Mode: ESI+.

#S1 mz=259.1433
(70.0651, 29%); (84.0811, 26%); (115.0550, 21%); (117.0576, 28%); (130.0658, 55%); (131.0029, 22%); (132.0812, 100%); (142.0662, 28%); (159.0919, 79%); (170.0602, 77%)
By mass alone: 159.0919 C10H11N2+, 142.0662 C10H8N+, 132.0812 C9H10N+, 130.0658 C9H8N+, 115.0550 C9H7+, 84.0811 C5H10N+, 70.0651 C4H8N+. Often a marker: 159.0919 (tryptophan immonium), 130.0658 (indole methylene), 84.0811 (lysine or pipecolate immonium); isomers are possible. Ranked ion formulas (unconfirmed): C15H19N2O2+ 0.18. RT = 1.9 min

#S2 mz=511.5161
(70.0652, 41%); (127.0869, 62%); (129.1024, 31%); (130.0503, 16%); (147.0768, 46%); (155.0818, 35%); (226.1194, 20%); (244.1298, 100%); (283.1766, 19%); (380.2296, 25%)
By mass alone: 147.0768 C5H11N2O3+, 130.0503 C5H8NO3+, 70.0652 C4H8N+. Often a marker: 70.0652 (proline immonium); isomers are possible. RT = 2.4 min

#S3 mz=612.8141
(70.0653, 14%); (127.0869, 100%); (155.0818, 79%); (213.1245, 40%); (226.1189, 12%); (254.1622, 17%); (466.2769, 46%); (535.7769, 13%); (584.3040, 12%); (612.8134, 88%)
By mass alone: 70.0653 C4H8N+. RT = 2.4 min

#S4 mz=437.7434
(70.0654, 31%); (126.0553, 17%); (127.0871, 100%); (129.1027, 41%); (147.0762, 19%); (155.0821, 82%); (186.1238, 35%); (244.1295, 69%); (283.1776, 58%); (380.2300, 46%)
By mass alone: 147.0762 C5H11N2O3+, 70.0654 C4H8N+. Often a marker: 70.0654 (proline immonium); isomers are possible. RT = 2.0 min

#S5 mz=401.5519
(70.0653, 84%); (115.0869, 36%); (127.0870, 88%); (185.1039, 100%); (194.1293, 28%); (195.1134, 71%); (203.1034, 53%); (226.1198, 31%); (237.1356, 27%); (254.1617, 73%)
By mass alone: 115.0869 C5H11N2O+, 70.0653 C4H8N+. Often a marker: 70.0653 (proline immonium); isomers are possible. RT = 2.4 min

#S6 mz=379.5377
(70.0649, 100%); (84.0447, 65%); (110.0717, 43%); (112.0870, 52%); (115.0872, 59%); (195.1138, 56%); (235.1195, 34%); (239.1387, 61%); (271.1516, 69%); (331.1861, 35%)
By mass alone: 115.0872 C5H11N2O+, 84.0447 C4H6NO+, 70.0649 C4H8N+. Often a marker: 84.0447 (glutamate or glutamine fragment), 70.0649 (proline immonium); isomers are possible. RT = 2.2 min

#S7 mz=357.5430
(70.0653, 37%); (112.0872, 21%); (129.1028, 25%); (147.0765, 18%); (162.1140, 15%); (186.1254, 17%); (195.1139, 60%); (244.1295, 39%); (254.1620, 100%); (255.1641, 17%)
By mass alone: 147.0765 C5H11N2O3+, 70.0653 C4H8N+. Often a marker: 70.0653 (proline immonium); isomers are possible. RT = 2.1 min

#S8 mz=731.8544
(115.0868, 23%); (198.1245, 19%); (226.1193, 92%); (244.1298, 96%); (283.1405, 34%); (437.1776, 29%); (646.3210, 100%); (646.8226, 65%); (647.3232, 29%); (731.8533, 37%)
By mass alone: 115.0868 C5H11N2O+. RT = 2.3 min

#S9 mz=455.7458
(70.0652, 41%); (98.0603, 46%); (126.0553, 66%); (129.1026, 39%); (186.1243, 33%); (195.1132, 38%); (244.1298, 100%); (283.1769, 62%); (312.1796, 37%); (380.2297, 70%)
By mass alone: 70.0652 C4H8N+. Often a marker: 70.0652 (proline immonium); isomers are possible. RT = 2.3 min

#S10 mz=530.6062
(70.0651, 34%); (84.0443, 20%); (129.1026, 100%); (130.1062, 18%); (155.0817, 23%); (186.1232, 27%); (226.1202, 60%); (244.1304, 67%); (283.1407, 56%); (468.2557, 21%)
By mass alone: 84.0443 C4H6NO+, 70.0651 C4H8N+. Often a marker: 84.0443 (glutamate or glutamine fragment), 70.0651 (proline immonium); isomers are possible. RT = 1.9 min

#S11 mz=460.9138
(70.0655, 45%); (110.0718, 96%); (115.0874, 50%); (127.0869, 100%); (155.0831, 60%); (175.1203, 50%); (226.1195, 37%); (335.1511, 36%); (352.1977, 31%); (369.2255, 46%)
By mass alone: 115.0874 C5H11N2O+, 70.0655 C4H8N+. Often a marker: 70.0655 (proline immonium); isomers are possible. RT = 2.2 min

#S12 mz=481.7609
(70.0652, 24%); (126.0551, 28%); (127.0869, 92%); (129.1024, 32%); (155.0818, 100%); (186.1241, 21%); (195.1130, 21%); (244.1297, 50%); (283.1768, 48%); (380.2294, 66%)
By mass alone: 70.0652 C4H8N+. Often a marker: 70.0652 (proline immonium); isomers are possible. RT = 2.4 min

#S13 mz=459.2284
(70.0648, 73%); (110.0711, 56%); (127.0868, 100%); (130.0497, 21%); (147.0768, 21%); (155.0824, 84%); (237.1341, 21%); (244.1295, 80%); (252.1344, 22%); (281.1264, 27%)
By mass alone: 147.0768 C5H11N2O3+, 130.0497 C5H8NO3+, 110.0711 C5H8N3+, 70.0648 C4H8N+. Often a marker: 110.0711 (histidine immonium), 70.0648 (proline immonium); isomers are possible. RT = 2.3 min

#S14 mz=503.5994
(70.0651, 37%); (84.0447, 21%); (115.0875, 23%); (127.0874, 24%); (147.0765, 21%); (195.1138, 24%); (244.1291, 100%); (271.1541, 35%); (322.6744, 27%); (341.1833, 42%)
By mass alone: 147.0765 C5H11N2O3+, 115.0875 C5H11N2O+, 84.0447 C4H6NO+, 70.0651 C4H8N+. Often a marker: 84.0447 (glutamate or glutamine fragment), 70.0651 (proline immonium); isomers are possible. RT = 2.2 min

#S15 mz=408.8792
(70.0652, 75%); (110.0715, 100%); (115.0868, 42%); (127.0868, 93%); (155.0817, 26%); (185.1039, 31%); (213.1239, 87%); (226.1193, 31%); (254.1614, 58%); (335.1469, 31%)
By mass alone: 115.0868 C5H11N2O+, 70.0652 C4H8N+. Often a marker: 70.0652 (proline immonium); isomers are possible. RT = 2.4 min

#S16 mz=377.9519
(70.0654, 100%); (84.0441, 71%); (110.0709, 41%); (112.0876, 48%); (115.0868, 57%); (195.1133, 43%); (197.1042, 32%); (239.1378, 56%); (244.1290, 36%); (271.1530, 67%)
By mass alone: 115.0868 C5H11N2O+, 84.0441 C4H6NO+, 70.0654 C4H8N+. Often a marker: 84.0441 (glutamate or glutamine fragment), 70.0654 (proline immonium); isomers are possible. RT = 2.3 min

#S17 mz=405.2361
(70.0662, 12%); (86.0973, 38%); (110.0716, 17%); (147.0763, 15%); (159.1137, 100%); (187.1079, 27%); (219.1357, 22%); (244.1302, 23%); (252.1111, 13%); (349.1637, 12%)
Tentatively CC(C)CC(NC(=O)C(NC(=O)C(N)CO)C(C)C)C(=O)NC(CO)C(=O)O or a related isomer (C17H32N4O7, [M+H]+). Class: Polypeptides. Estimated probability 0.52. RT = 1.9 min.
Structure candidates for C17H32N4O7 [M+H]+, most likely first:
- CC(C)CC(NC(=O)C(NC(=O)C(N)CO)C(C)C)C(=O)NC(CO)C(=O)O 0.40
- CCC(C)C(NC(=O)C(NC(=O)C(N)CO)C(C)C)C(=O)NC(CO)C(=O)O (in silico) 0.04
- none of these 0.56
Peaks:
- 219.1357 = C9H19N2O4+ (C8H14N2O3 lost)
- 187.1079 = C8H15N2O3+
- 159.1137 = C7H15N2O2+
- 147.0763 = C5H11N2O3+
- 110.0716 = C5H8N3+
- 86.0973 = C5H12N+
- 70.0662 = C4H8N+

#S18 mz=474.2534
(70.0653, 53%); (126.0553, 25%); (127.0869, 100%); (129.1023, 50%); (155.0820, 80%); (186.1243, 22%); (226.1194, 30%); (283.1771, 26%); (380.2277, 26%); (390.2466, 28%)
By mass alone: 70.0653 C4H8N+. Often a marker: 70.0653 (proline immonium); isomers are possible. RT = 2.4 min

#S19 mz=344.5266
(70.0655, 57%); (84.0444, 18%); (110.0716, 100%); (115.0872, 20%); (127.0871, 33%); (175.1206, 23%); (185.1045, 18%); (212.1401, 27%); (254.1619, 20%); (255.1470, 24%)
By mass alone: 115.0872 C5H11N2O+, 84.0444 C4H6NO+, 70.0655 C4H8N+. Often a marker: 84.0444 (glutamate or glutamine fragment), 70.0655 (proline immonium); isomers are possible. RT = 2.2 min

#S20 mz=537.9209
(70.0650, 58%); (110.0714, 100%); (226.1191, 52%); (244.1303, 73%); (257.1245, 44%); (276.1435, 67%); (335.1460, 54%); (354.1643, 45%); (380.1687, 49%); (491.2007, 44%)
By mass alone: 70.0650 C4H8N+. Often a marker: 70.0650 (proline immonium); isomers are possible. RT = 2.3 min

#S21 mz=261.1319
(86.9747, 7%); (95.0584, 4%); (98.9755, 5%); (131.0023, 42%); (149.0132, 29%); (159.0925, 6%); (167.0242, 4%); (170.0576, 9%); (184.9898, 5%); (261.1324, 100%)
Best ion formula, uncertain: C10H22NaO6+. Another ion of the same compound would help confirm this. RT = 2.0 min

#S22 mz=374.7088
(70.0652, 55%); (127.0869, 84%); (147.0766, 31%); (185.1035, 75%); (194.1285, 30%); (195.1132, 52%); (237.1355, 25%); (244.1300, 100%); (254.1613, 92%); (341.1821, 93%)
By mass alone: 147.0766 C5H11N2O3+, 70.0652 C4H8N+. Often a marker: 70.0652 (proline immonium); isomers are possible. RT = 2.3 min

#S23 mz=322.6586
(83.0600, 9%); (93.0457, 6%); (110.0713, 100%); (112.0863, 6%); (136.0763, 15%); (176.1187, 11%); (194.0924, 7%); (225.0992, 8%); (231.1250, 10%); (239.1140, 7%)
By mass alone: 110.0713 C5H8N3+, 83.0600 C4H7N2+. Often a marker: 110.0713 (histidine immonium); isomers are possible. RT = 2.3 min

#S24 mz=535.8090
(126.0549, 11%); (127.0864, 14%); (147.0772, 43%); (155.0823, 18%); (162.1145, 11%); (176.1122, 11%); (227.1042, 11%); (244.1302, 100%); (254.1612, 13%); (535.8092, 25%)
No confident match or formula. RT = 2.2 min

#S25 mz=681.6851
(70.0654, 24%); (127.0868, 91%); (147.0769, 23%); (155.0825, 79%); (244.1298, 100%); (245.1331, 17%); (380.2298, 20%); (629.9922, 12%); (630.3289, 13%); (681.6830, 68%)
By mass alone: 70.0654 C4H8N+. Often a marker: 70.0654 (proline immonium); isomers are possible. RT = 2.4 min

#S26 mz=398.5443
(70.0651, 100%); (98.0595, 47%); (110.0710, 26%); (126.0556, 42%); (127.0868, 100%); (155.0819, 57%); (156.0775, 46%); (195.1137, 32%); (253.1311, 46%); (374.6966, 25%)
By mass alone: 70.0651 C4H8N+. Often a marker: 70.0651 (proline immonium); isomers are possible. RT = 2.4 min

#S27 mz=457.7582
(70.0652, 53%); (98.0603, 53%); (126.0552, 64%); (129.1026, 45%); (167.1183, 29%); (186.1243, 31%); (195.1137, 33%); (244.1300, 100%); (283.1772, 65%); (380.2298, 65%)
By mass alone: 70.0652 C4H8N+. Often a marker: 70.0652 (proline immonium); isomers are possible. RT = 2.4 min

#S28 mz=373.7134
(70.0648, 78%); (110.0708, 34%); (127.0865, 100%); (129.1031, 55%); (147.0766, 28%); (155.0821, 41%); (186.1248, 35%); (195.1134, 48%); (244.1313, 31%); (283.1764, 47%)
By mass alone: 147.0766 C5H11N2O3+, 129.1031 C6H13N2O+, 70.0648 C4H8N+. Often a marker: 70.0648 (proline immonium); isomers are possible. RT = 2.2 min

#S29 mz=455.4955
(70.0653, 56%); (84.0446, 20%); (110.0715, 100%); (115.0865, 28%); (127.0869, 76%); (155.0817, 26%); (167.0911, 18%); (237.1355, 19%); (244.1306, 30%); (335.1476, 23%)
By mass alone: 115.0865 C5H11N2O+, 84.0446 C4H6NO+, 70.0653 C4H8N+. Often a marker: 84.0446 (glutamate or glutamine fragment), 70.0653 (proline immonium); isomers are possible. RT = 2.3 min

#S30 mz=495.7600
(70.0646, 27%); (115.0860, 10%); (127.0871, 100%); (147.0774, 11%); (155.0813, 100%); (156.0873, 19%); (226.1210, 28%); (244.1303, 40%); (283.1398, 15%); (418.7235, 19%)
By mass alone: 115.0860 C5H11N2O+, 70.0646 C4H8N+. Often a marker: 70.0646 (proline immonium); isomers are possible. RT = 2.0 min

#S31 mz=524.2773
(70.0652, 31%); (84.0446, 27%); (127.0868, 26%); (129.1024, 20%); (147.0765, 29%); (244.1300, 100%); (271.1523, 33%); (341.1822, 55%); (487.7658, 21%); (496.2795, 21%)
By mass alone: 147.0765 C5H11N2O3+, 84.0446 C4H6NO+, 70.0652 C4H8N+. Often a marker: 84.0446 (glutamate or glutamine fragment), 70.0652 (proline immonium); isomers are possible. RT = 2.4 min

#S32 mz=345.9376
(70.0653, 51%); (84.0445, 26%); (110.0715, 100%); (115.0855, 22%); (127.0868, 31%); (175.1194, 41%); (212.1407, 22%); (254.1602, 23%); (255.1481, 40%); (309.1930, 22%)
By mass alone: 84.0445 C4H6NO+, 70.0653 C4H8N+. Often a marker: 84.0445 (glutamate or glutamine fragment), 70.0653 (proline immonium); isomers are possible. RT = 2.1 min

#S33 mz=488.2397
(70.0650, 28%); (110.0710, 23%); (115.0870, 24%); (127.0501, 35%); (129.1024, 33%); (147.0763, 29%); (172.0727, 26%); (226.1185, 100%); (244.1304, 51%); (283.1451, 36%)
By mass alone: 147.0763 C5H11N2O3+, 127.0501 C5H7N2O2+, 115.0870 C5H11N2O+, 110.0710 C5H8N3+, 70.0650 C4H8N+. Often a marker: 110.0710 (histidine immonium), 70.0650 (proline immonium); isomers are possible. RT = 2.3 min

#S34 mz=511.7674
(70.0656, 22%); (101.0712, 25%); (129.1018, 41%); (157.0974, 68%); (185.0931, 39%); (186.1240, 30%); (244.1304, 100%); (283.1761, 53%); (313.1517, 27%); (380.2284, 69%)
By mass alone: 101.0712 C4H9N2O+, 70.0656 C4H8N+. Often a marker: 70.0656 (proline immonium); isomers are possible. RT = 2.0 min

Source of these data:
Species: Homo sapiens
Acquired on: maXis
Preparation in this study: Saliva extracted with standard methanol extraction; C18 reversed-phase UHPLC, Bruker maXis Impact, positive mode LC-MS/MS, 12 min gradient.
Sample metadata: time: time point 7; extract: methanol; material: saliva; method: Vials
Project: SEED - Saliva Metabolomics
